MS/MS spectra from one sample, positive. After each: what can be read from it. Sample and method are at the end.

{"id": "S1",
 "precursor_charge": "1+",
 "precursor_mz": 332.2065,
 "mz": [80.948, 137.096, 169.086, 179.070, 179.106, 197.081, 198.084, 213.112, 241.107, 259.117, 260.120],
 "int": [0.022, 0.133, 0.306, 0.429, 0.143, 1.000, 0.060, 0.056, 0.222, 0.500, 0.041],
 "label": ["", "C9H13O+", "C9H13O3+", "C10H11O3+", "C11H15O2+", "", "", "C11H17O4+", "", "C12H19O6+", ""]}
Interpretation: Likely formula C16H26O6 ([M+NH4]+, ion C16H30NO6+). RT 188 s.

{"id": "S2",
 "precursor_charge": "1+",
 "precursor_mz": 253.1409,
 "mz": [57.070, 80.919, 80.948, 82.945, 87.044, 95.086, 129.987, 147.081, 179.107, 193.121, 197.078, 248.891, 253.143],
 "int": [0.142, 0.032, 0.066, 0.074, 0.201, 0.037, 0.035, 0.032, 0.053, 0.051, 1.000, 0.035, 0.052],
 "label": ["C4H9+", "", "", "", "C4H7O2+", "", "", "", "C11H15O2+", "", "C8H14NaO4+", "", "C12H22NaO4+ (precursor)"]}
Interpretation: Likely formula C12H22O4 ([M+Na]+, ion C12H22NaO4+). RT 197 s.
Possible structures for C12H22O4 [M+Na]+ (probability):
  0.39 Dibutyl succinate, CCCCOC(=O)CCC(=O)OCCCC
  0.13 7-O-butyl 1-O-methyl heptanedioate, CCCCOC(=O)CCCCCC(=O)OC
  0.03 8-butoxy-8-oxooctanoic acid, CCCCOC(=O)CCCCCCC(=O)O (in silico)
  0.45 something else

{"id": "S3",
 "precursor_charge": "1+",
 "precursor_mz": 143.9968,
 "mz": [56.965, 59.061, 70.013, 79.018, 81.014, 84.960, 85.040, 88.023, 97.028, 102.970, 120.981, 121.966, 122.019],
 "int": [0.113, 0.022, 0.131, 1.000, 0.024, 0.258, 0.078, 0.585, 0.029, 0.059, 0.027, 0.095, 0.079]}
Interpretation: Fragments with one fitting formula: 79.018 C5H3O+. RT 198 s.

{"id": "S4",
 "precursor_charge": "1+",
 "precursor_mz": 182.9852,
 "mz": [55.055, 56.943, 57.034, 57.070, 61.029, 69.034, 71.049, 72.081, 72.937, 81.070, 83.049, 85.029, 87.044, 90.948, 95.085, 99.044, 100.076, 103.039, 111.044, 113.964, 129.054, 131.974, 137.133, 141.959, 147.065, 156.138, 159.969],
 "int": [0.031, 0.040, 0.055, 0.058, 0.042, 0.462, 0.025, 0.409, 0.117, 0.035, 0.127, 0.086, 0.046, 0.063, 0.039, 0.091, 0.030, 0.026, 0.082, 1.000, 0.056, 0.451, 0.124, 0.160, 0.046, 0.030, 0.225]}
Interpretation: Likely iron adduct ion: FeC5H7N2O2+. RT 195 s.

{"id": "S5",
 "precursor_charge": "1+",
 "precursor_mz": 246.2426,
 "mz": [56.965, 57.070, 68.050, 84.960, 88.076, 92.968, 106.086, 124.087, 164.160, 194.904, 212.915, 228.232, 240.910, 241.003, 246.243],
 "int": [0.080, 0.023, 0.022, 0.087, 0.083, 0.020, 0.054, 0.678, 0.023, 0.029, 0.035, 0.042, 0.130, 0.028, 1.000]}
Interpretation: Ion formula probably C14H32NO2+. RT 191 s.

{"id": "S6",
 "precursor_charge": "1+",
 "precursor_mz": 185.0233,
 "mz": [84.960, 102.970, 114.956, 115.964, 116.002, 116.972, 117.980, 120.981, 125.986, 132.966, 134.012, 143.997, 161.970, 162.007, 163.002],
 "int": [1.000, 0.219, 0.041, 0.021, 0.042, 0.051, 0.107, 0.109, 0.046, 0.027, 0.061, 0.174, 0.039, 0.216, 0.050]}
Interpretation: Likely calcium adduct ion: CaC5H9N2O3+. RT 193 s.

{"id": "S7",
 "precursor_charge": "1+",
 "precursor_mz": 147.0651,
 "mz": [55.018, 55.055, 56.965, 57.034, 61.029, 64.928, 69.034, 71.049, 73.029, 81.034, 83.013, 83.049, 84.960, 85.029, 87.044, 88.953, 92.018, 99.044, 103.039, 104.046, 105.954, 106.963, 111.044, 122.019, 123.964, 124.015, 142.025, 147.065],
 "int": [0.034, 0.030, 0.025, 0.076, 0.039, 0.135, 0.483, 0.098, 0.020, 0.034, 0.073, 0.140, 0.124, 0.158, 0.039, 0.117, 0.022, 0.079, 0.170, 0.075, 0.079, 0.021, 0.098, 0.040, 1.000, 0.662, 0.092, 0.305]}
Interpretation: The ion is C6H11O4+. Some main peaks are unassigned, so the spectrum may be mixed. RT 192 s.

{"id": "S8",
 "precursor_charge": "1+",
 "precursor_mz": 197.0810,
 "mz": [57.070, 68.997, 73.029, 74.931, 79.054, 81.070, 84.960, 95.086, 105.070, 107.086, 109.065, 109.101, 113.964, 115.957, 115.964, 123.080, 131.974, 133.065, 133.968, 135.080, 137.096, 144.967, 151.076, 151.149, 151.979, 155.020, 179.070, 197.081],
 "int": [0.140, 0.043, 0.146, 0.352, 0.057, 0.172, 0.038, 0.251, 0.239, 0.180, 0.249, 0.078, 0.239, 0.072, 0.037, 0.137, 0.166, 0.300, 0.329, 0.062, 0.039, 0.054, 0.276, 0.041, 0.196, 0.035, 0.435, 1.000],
 "label": ["C4H9+", "C3HO2+", "C3H5O2+", "", "C6H7+", "C6H9+", "", "C7H11+", "C8H9+", "C8H11+", "C7H9O+", "C8H13+", "", "", "", "C8H11O+", "", "C9H9O+", "", "C9H11O+", "", "", "C9H11O2+", "", "", "", "C10H11O3+", "C10H13O4+ (precursor)"]}
Interpretation: Likely formula C10H12O4 ([M+H]+, ion C10H13O4+). RT 194 s.

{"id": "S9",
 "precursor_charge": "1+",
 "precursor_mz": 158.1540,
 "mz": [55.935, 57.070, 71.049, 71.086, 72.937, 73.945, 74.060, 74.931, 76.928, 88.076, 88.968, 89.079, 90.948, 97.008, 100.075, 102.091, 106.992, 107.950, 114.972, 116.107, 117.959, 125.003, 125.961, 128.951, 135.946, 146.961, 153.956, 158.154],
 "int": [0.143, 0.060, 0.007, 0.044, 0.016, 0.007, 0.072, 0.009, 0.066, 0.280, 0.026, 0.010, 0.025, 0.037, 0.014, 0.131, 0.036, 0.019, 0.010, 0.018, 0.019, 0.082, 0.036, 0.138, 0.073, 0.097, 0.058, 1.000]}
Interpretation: Likely formula C9H19NO ([M+H]+, ion C9H20NO+). RT 194 s.

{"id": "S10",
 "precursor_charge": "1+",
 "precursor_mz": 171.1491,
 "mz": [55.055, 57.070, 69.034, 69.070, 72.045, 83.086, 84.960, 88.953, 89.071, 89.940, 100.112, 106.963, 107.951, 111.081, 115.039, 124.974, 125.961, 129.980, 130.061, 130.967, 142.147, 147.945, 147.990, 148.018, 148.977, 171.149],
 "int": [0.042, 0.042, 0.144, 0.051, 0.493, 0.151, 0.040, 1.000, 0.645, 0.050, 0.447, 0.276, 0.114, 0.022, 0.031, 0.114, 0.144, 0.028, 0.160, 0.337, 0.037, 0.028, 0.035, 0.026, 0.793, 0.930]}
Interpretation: Likely formula C9H18N2O ([M+H]+, ion C9H19N2O+). Some main peaks are unassigned, so the spectrum may be mixed. RT 187 s.

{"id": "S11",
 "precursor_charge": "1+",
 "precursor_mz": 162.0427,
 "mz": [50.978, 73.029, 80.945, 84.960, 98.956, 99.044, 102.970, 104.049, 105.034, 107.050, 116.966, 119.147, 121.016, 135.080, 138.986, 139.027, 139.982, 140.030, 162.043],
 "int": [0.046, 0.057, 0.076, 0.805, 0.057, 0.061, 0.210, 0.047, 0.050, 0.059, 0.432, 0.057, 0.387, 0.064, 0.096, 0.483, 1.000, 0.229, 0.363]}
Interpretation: Mass differences fit C3H9N to 102.970. Fragments with one fitting formula: 99.044 C5H7O2+. RT 192 s.

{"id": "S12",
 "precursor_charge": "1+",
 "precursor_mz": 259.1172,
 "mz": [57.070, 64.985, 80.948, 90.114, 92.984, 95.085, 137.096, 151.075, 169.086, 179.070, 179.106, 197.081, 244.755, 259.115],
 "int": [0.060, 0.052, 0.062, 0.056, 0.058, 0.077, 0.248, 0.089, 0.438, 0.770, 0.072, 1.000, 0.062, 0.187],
 "label": ["C4H9+", "", "", "", "", "C7H11+", "C9H13O+", "C9H11O2+", "C9H13O3+", "C10H11O3+", "C11H15O2+", "C10H13O4+", "", ""]}
Interpretation: Ion formula probably C12H19O6+. A better scan would help confirm this. RT 189 s.

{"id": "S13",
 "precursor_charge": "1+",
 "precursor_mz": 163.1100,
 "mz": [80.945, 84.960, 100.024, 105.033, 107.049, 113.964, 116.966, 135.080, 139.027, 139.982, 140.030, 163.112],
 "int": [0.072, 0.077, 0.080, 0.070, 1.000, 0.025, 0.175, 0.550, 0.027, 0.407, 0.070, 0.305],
 "label": ["", "", "", "C7H5O+", "C7H7O+", "", "", "C9H11O+", "", "", "", "C11H15O+ (precursor)"]}
Interpretation: Likely formula C11H14O ([M+H]+, ion C11H15O+). RT 188 s.

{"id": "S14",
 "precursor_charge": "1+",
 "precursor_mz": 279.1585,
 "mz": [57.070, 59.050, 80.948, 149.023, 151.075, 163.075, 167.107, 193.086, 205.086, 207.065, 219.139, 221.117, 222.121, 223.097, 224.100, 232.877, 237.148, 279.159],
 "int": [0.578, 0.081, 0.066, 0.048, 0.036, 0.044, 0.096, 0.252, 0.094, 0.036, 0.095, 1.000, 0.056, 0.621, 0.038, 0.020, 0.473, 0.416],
 "label": ["C4H9+", "C3H7O+", "", "C8H5O3+", "", "C10H11O2+", "C10H15O2+", "C11H13O3+", "C12H13O3+", "", "C14H19O2+", "C13H17O3+", "", "C12H15O4+", "", "", "C14H21O3+", "C16H23O4+ (precursor)"]}
Interpretation: Likely formula C16H22O4 ([M+H]+, ion C16H23O4+). RT 194 s.

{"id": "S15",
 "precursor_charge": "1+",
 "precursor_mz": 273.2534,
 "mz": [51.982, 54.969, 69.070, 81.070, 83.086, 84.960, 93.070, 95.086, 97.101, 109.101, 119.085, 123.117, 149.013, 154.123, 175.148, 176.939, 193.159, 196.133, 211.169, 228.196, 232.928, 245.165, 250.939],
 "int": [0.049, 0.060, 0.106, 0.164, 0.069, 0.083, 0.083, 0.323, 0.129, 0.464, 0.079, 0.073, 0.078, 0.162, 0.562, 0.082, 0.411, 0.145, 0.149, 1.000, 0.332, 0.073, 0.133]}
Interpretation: Tentative formulas, best first: C15H33N2O2+ 0.08. Mass differences fit C2H7N to 228.196. Fragments with one fitting formula: 109.101 C8H13+, 97.101 C7H13+, 83.086 C6H11+, 81.070 C6H9+, 69.070 C5H9+. RT 195 s.

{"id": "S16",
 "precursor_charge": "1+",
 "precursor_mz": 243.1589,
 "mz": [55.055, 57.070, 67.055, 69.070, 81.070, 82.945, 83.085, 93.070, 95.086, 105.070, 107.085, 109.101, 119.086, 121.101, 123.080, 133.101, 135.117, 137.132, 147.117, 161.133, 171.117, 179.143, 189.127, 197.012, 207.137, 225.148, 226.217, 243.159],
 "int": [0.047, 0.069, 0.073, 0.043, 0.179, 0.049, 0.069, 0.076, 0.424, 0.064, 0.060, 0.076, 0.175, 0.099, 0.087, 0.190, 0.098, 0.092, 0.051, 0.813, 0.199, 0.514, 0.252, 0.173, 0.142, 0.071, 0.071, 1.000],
 "label": ["C4H7+", "C4H9+", "C5H7+", "C5H9+", "C6H9+", "", "C6H11+", "C7H9+", "C7H11+", "C8H9+", "C8H11+", "C8H13+", "C9H11+", "C9H13+", "C8H11O+", "C10H13+", "C10H15+", "C10H17+", "C11H15+", "C12H17+", "C13H15+", "C12H19O+", "C13H17O+", "", "", "C13H21O3+", "", "C13H23O4+ (precursor)"]}
Interpretation: Tentatively the lipid FA 13:2;O2 (C13H22O4, [M+H]+). RT 189 s.

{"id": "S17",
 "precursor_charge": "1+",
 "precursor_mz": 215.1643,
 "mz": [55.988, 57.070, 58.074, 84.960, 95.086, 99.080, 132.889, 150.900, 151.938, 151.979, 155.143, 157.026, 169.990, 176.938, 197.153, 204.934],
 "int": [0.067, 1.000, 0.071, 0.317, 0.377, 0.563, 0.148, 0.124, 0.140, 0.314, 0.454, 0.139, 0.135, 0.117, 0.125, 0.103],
 "label": ["", "C4H9+", "", "", "C7H11+", "C6H11O+", "", "", "", "", "C10H19O+", "", "", "", "C12H21O2+", ""]}
Interpretation: Ion formula probably C12H23O3+. RT 194 s.

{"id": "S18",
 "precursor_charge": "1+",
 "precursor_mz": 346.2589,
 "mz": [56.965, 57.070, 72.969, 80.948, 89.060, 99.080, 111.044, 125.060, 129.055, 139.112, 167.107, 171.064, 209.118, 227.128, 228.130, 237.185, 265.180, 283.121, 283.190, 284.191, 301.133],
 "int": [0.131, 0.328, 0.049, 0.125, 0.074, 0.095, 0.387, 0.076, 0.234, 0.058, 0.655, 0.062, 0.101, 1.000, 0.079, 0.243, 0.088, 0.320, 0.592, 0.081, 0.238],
 "label": ["", "C4H9+", "", "", "", "C6H11O+", "C6H7O2+", "C7H9O2+", "C6H9O3+", "C9H15O+", "C10H15O2+", "C8H11O4+", "", "", "", "C15H25O2+", "C16H25O3+", "", "C16H27O4+", "", ""]}
Interpretation: Likely formula C18H32O5 ([M+NH4]+, ion C18H36NO5+). A better scan would help confirm this. RT 198 s.

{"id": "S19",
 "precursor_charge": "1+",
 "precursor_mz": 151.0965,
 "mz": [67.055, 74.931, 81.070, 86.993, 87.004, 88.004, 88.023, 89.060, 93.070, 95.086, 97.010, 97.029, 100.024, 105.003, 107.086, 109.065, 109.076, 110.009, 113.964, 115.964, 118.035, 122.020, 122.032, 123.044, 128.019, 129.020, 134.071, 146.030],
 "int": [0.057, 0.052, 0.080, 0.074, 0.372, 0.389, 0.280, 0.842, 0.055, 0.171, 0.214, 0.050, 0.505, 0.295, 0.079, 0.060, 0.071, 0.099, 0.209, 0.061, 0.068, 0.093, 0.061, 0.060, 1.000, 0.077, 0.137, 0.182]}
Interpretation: The ion is C6H15O4+. Some main peaks are unassigned, so the spectrum may be mixed. RT 191 s.

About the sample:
Source given for the study: environmental samples
MS platform: Q Exactive
Preparation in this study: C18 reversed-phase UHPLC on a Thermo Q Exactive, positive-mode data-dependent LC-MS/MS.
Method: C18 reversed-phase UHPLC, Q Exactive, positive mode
Study: EMP 500 Metabolomics
Keywords: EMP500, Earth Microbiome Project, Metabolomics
